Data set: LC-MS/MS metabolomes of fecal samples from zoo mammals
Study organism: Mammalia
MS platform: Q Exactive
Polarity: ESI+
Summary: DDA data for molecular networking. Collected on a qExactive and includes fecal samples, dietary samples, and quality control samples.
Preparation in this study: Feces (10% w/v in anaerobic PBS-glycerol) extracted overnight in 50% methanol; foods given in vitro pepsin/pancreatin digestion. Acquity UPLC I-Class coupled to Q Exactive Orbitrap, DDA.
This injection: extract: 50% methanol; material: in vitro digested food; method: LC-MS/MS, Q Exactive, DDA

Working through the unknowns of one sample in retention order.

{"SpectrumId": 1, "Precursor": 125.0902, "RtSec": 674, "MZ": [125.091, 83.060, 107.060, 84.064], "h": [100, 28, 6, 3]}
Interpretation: Ion formula C6H10N3+; adduct and structure open. What was isolated is the M+1 isotope of that ion.

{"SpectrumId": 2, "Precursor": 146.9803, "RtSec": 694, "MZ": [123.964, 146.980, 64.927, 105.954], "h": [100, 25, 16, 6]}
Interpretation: Reads as inorganic or metal-containing ion.

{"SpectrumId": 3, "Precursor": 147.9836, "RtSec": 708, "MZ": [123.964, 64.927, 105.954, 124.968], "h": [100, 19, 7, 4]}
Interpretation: Reads as inorganic or metal-containing ion.

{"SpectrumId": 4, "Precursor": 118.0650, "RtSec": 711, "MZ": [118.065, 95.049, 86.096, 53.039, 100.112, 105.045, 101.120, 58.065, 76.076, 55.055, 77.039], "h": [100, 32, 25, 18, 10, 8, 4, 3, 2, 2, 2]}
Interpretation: Ion formula C8H8N+; adduct and structure open.

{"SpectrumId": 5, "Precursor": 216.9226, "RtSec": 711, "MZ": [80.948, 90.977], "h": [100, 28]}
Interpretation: Reads as inorganic or metal-containing ion.

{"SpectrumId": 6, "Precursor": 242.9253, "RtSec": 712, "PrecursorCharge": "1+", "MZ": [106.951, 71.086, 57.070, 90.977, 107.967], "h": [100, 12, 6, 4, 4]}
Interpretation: Reads as salt cluster ion (C3HO4F3Na2K+).

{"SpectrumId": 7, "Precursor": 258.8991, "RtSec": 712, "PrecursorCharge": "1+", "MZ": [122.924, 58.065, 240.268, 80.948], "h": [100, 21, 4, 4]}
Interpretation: Reads as inorganic or metal-containing ion. A better scan would help confirm this.

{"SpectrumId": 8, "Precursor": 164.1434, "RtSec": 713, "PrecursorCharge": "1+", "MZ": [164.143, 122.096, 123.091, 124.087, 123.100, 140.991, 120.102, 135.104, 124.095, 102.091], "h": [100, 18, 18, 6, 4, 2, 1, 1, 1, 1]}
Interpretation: Ion C11H18N+, likely [M+H]+ of C11H17N; structure open.

{"SpectrumId": 9, "Precursor": 304.2997, "RtSec": 713, "PrecursorCharge": "1+", "MZ": [304.299, 91.054, 212.237, 58.065, 137.020, 185.118, 112.103, 59.043, 58.068], "h": [100, 33, 28, 10, 4, 4, 2, 2, 1], "ann": ["precursor", "C7H7+", "C14H30N+ (loss of C7H8)", "C3H8N+", "", "", "", "", ""]}
Interpretation: Tentatively Benzododecinium, CCCCCCCCCCCC[N+](C)(C)Cc1ccccc1 or a related isomer (C21H38N, [M]+). Likely class: Benzene and substituted derivatives.
Ranked candidates for C21H38N [M]+: 53% Benzododecinium, CCCCCCCCCCCC[N+](C)(C)Cc1ccccc1; 47% none of these

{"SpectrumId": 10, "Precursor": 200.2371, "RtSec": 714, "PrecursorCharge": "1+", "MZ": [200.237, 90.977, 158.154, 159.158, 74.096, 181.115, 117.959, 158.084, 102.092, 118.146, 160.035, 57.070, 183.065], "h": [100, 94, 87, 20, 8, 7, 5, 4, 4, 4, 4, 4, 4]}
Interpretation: Tentative composition C13H30N+.

{"SpectrumId": 11, "Precursor": 139.0502, "RtSec": 714, "PrecursorCharge": "1+", "MZ": [121.040, 139.050, 74.096, 116.972, 122.043], "h": [100, 32, 13, 10, 5], "ann": ["C6H5N2O+ (loss of H2O)", "precursor", "", "", ""]}
Interpretation: [M+H]+ of C6H6N2O2; best candidate, uncertain: Urocanic acid, O=C(O)C=Cc1cnc[nH]1. Likely class: Azoles.
Ranked candidates for C6H6N2O2 [M+H]+: 56% Urocanic acid, O=C(O)C=Cc1cnc[nH]1; 4% 2-(1H-pyrimidin-6-ylidene)acetic acid, O=C(O)C=C1C=CN=CN1; 40% none of these

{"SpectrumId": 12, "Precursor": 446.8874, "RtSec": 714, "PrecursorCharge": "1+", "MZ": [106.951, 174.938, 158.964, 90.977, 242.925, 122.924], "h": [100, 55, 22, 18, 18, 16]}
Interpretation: Reads as inorganic or metal-containing ion.

{"SpectrumId": 13, "Precursor": 369.3835, "RtSec": 715, "PrecursorCharge": "1+", "MZ": [324.326, 369.385, 325.328], "h": [100, 41, 9], "ann": ["C21H42NO+ (loss of C2H7N)", "precursor", ""]}
Interpretation: Likely Stearamidopropyl dimethylamine, CCCCCCCCCCCCCCCCCC(=O)NCCCN(C)C or a close isomer (C23H48N2O, [M+H]+). Likely class: Fatty Acyls.
Ranked candidates for C23H48N2O [M+H]+: 78% Stearamidopropyl dimethylamine, CCCCCCCCCCCCCCCCCC(=O)NCCCN(C)C; 3% N-[3-(dimethylamino)propyl]-16-methylheptadecanamide, CC(C)CCCCCCCCCCCCCCC(=O)NCCCN(C)C; 19% none of these

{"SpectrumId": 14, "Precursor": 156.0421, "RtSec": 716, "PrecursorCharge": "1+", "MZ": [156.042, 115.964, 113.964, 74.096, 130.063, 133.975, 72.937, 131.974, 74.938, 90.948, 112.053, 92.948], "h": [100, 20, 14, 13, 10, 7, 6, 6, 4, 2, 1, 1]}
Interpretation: Reads as inorganic or metal-containing ion. A better scan would help confirm this.

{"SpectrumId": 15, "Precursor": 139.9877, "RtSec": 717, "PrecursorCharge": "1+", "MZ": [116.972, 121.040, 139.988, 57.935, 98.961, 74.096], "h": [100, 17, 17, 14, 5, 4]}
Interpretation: Reads as inorganic or metal-containing ion. A better scan would help confirm this.

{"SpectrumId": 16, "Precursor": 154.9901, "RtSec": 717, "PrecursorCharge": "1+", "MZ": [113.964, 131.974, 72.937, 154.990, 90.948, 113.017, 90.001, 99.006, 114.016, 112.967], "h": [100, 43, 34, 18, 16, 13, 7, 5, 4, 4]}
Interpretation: Reads as inorganic or metal-containing ion.

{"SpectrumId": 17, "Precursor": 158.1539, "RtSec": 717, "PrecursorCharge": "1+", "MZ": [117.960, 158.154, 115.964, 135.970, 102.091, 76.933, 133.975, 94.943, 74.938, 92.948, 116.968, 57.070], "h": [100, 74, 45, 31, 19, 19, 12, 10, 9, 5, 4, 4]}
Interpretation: Tentative composition C9H20NO+. The call may need more than this one scan. Much of the strong signal is not assigned to this ion.

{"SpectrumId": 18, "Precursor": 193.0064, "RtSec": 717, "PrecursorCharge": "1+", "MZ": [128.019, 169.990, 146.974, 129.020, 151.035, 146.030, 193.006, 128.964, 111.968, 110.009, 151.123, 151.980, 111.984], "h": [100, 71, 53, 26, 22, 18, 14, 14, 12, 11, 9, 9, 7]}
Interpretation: Reads as inorganic or metal-containing ion. A better scan would help confirm this.

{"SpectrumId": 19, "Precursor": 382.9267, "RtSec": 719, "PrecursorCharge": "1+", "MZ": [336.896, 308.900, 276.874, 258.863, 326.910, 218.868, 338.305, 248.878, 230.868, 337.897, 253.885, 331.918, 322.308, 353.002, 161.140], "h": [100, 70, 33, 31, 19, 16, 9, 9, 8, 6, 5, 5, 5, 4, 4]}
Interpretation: Reads as inorganic or metal-containing ion.
